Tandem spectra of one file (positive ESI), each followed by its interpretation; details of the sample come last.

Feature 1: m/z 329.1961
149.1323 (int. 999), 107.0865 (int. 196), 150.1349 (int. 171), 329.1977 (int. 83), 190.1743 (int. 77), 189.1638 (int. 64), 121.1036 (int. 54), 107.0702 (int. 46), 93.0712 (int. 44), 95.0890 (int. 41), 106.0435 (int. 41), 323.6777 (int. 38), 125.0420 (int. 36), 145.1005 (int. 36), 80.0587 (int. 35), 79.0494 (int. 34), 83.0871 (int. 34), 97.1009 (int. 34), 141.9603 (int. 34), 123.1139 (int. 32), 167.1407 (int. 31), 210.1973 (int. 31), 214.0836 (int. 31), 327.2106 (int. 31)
Likely formula C17H28O6 ([M+H]+, ion C17H29O6+). This scan alone may not settle the call. Confidence 0.88. RT = 5.2 min.
Fragment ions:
  107.0702 = C4H11O3+
  149.1323 = C11H17+
  189.1638 = C14H21+
  329.1977 = C17H29O6+ precursor

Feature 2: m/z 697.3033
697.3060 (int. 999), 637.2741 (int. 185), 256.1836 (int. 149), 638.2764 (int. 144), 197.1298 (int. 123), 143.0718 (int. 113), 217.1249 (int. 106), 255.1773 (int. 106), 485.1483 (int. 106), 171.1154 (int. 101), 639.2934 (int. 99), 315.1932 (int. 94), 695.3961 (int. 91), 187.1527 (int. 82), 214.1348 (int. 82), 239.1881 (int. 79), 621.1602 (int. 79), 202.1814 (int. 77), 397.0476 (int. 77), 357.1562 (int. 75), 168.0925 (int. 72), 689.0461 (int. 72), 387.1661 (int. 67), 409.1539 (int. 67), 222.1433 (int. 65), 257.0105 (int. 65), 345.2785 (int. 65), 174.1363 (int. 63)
Best ion formula, uncertain: C32H50NaO15+. This scan alone may not settle the call. RT = 5.2 min

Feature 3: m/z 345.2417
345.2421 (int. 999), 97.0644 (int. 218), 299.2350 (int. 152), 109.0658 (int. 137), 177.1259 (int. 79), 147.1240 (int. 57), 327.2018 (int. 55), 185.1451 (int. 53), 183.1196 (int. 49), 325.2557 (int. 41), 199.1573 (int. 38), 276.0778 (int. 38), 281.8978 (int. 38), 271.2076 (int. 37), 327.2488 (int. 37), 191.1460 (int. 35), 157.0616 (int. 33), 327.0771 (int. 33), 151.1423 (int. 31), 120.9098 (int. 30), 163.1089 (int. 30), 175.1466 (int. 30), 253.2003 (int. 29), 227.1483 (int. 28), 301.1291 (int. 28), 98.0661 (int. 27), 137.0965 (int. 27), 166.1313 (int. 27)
Likely formula C22H32O3 ([M+H]+, ion C22H33O3+). RT = 5.3 min

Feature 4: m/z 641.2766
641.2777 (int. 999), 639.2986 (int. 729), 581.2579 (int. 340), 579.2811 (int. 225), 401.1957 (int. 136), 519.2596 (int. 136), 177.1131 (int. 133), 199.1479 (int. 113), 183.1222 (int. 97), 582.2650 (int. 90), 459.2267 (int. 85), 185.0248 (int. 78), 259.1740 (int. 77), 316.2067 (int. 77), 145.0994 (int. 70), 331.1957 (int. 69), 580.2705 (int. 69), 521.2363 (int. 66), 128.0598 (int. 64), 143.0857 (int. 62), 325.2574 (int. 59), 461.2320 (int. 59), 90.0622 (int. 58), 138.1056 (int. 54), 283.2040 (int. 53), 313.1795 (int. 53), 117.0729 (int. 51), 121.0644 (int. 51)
Best ion formula, uncertain: C29H46NaO14+. This scan alone may not settle the call. RT = 5.3 min

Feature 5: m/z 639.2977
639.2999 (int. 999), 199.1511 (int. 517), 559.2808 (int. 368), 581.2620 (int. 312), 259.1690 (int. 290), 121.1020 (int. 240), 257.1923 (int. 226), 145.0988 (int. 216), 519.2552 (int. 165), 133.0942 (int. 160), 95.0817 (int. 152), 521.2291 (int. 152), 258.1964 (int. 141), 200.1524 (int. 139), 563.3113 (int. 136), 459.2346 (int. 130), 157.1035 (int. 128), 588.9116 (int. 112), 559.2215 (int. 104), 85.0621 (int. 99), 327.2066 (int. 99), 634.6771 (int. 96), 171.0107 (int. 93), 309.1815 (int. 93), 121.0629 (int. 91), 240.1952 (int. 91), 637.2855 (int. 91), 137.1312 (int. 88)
Best ion formula, uncertain: C30H48NaO13+. This scan alone may not settle the call. RT = 5.3 min

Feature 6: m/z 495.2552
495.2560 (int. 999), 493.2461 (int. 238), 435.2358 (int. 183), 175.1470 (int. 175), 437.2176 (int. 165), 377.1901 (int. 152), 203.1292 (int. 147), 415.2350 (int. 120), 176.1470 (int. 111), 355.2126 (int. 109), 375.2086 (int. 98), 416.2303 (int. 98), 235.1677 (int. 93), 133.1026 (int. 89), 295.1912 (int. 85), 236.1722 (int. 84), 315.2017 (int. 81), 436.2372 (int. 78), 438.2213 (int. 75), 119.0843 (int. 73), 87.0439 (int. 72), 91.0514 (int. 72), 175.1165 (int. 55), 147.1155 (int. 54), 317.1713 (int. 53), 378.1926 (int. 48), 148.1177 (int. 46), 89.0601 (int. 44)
Best ion formula, uncertain: C24H40NaO9+. This scan alone may not settle the call. RT = 5.3 min

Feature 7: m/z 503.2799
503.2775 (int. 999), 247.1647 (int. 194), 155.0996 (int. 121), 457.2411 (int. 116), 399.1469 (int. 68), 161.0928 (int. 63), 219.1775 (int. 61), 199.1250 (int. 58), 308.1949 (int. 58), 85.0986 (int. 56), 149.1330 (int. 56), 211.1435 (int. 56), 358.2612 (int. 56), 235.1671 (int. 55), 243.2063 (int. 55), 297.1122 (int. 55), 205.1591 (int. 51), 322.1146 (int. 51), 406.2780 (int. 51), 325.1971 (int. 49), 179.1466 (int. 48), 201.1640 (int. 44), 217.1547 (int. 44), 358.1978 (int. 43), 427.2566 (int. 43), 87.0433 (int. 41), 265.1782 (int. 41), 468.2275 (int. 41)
Small ions: 149.1330 C11H17+, 87.0433 C4H7O2+. No confident formula. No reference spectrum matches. RT = 5.3 min

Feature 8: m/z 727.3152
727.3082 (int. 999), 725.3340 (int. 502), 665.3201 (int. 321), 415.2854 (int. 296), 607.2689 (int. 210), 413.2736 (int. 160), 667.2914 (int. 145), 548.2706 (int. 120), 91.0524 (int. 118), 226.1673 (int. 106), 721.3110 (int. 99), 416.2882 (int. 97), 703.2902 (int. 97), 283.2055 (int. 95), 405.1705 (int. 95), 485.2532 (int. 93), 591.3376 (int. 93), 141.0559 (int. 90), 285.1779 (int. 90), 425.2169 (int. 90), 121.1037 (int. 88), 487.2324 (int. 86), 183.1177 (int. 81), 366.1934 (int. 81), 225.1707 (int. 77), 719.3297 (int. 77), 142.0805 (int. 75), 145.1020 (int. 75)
Best ion formula, uncertain: C33H52NaO16+. This scan alone may not settle the call. RT = 5.4 min

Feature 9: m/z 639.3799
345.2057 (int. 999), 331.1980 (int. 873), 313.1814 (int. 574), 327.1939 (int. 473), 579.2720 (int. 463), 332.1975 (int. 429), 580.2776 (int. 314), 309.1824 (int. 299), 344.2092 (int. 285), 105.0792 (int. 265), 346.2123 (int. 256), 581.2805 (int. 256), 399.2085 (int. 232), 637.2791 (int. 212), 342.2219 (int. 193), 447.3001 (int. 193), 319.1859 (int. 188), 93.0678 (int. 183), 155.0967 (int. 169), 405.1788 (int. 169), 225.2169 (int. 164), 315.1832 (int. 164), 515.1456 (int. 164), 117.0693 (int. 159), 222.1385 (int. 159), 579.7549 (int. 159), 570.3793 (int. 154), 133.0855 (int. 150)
Small ions: 117.0693 C9H9+. No confident formula. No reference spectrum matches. RT = 5.4 min

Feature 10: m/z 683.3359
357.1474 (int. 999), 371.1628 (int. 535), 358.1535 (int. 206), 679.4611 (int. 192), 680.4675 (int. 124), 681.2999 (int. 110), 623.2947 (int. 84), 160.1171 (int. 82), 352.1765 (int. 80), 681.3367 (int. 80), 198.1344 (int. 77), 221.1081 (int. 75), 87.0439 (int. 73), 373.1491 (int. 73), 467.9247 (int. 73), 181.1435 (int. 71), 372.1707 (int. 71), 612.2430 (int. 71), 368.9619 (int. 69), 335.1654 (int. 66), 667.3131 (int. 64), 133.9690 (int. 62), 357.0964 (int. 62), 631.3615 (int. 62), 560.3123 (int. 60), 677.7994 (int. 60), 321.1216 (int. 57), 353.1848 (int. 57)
[M+NH4]+ of C33H47NO13; a weak lead is Natamycin, CC1CC=CC=CC=CC=CC(OC2OC(C)C(O)C(N)C2O)CC2OC(O)(CC(O)CC3OC3C=CC(=O)O1)CC(O)C2C(=O)O or something close to it. This scan alone may not settle the call. Confidence 0.62. RT = 5.4 min.
Possible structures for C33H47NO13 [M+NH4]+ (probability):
  Natamycin, CC1CC=CC=CC=CC=CC(OC2OC(C)C(O)C(N)C2O)CC2OC(O)(CC(O)CC3OC3C=CC(=O)O1)CC(O)C2C(=O)O, p=38%
  none of these, p=62%
Fragment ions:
  87.0439 = C4H7O2+
  221.1081 = C15H13N2+
  321.1216 = C19H17N2O3+
  352.1765 = C18H26NO6+
  353.1848 = C21H25N2O3+
  357.0964 = C19H17O7+
  357.1474 = C24H21O3+
  371.1628 = C25H23O3+
  373.1491 = C17H25O9+

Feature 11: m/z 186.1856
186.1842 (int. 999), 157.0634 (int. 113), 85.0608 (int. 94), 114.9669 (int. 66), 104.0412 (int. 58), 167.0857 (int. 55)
Best ion formula, uncertain: C11H24NO+. RT = 5.4 min

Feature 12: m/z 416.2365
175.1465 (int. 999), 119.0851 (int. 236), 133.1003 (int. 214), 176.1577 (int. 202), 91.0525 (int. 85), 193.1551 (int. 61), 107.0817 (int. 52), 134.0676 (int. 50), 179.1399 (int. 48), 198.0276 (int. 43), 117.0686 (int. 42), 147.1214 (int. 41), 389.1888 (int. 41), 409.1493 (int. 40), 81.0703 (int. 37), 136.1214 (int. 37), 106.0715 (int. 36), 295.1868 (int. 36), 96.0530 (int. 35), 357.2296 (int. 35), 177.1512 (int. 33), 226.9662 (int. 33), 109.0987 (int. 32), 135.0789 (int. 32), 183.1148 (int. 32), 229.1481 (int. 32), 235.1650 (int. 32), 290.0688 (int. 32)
Best ion formula, uncertain: C23H34N3O2S+. RT = 5.4 min

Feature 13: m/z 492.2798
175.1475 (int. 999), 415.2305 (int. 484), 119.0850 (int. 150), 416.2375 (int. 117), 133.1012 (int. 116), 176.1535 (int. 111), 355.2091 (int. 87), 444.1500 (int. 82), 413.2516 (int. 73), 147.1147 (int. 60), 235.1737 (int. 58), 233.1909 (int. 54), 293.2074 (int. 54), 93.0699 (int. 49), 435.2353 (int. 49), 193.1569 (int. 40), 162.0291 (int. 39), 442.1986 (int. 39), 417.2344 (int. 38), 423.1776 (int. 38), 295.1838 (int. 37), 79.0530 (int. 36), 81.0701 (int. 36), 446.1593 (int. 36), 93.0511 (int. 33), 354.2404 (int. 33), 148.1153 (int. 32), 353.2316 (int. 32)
Likely formula C23H38O10 ([M+NH4]+, ion C23H42NO10+). Likely class: Carboxylic acids and derivatives. Confidence 0.84. RT = 5.4 min.
Possible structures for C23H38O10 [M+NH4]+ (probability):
  (4,6,7,9-tetraacetyloxy-5-propyldecan-2-yl) acetate, CCCC(C(CC(C)OC(C)=O)OC(C)=O)C(OC(C)=O)C(CC(C)OC(C)=O)OC(C)=O, p=9%
  CCCC(CC(CC(CC(CC(C)OC(C)=O)OC(C)=O)OC(C)=O)OC(C)=O)OC(C)=O (in silico), p=5%
  none of these, p=86%
Fragment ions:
  93.0699 = C7H9+
  119.0850 = C9H11+
  133.1012 = C10H13+
  175.1475 = C13H19+
  233.1909 = C16H25O+
  355.2091 = C19H31O6+
  413.2516 = C22H37O7+ (CH5NO3 lost)
  415.2305 = C21H35O8+ (C2H7NO2 lost)
  416.2375 = C21H36O8+•

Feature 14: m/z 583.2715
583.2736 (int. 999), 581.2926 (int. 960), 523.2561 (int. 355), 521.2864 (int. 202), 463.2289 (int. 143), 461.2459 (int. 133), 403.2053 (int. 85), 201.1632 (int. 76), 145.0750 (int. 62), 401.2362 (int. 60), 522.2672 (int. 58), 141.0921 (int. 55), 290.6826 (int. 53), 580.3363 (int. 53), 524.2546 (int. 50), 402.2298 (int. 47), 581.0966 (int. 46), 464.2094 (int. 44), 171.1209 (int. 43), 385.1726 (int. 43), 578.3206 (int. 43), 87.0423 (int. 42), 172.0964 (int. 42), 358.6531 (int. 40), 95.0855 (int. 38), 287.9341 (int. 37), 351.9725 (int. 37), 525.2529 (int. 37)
Best ion formula, uncertain: C27H44NaO12+. This scan alone may not settle the call. RT = 5.5 min

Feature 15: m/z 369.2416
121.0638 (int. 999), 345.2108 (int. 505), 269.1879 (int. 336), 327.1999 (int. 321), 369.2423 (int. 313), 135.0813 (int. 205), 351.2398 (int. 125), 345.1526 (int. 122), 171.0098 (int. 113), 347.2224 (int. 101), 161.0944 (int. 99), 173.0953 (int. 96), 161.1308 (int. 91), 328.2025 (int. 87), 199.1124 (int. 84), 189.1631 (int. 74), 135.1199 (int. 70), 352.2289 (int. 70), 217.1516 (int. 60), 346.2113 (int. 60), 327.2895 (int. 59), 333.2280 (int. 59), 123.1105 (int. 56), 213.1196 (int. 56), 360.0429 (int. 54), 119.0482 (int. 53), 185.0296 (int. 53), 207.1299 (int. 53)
Best ion formula, uncertain: C24H33O3+. RT = 5.5 min

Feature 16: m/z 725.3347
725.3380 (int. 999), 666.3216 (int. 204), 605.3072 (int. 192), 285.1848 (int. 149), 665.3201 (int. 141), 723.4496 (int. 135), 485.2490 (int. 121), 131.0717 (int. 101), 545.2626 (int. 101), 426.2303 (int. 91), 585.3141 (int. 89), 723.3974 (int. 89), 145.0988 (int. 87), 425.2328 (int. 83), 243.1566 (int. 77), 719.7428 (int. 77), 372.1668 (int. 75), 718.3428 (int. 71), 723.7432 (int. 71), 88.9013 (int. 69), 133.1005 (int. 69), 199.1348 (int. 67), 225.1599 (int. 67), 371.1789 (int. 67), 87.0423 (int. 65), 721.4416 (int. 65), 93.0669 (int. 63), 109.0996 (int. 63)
Best ion formula, uncertain: C34H54NaO15+. This scan alone may not settle the call. RT = 5.5 min

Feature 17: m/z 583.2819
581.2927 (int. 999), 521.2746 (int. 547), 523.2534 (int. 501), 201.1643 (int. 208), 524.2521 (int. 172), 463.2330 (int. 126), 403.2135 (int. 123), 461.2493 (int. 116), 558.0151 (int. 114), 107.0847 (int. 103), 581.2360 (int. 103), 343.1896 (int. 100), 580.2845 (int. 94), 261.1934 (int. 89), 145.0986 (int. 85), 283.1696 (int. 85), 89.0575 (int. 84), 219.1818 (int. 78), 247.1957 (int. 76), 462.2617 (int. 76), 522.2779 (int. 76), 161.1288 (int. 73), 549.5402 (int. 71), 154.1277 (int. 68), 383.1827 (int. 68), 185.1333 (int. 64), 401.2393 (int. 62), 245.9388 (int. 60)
Small ions: 107.0847 C8H11+. No confident formula. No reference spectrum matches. RT = 5.5 min

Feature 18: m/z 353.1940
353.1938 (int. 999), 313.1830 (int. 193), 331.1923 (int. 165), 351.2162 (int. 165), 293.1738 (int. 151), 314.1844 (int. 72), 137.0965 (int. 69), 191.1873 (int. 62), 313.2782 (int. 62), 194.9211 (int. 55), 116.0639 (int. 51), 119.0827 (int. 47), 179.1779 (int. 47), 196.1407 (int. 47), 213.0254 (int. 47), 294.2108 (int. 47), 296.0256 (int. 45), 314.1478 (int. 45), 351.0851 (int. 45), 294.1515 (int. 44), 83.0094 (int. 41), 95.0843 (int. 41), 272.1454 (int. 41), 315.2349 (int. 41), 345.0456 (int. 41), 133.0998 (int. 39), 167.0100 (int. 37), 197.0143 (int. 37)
Best ion formula, uncertain: C17H30NaO6+. This scan alone may not settle the call. RT = 5.5 min

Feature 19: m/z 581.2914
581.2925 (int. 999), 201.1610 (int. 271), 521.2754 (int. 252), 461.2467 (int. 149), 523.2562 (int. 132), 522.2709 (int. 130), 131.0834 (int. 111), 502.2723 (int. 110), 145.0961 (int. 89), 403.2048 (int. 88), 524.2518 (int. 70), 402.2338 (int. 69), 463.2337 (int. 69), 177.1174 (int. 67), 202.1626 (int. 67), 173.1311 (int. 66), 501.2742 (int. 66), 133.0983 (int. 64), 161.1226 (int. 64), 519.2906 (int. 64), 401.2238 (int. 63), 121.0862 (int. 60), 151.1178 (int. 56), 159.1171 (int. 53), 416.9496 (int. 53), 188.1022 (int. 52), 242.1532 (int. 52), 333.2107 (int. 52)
Best ion formula, uncertain: C28H46NaO11+. This scan alone may not settle the call. RT = 5.5 min

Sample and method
Species: Homo sapiens
MS platform: maXis impact HD
Preparation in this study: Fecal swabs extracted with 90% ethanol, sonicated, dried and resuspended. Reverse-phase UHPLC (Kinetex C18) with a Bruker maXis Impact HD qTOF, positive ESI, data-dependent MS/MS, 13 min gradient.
Study design: Untargeted stool metabolomics of citizen-scientist fecal swabs from the American Gut Project. Samples were chosen to compare people who reported recent antibiotic use with those who reported none, and people who eat many versus few plant types per week.
Method: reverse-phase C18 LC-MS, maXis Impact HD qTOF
Material: stool (fecal swab)
Extract: 90% ethanol-water
Title: American Gut Phase 1 - Metabolomics
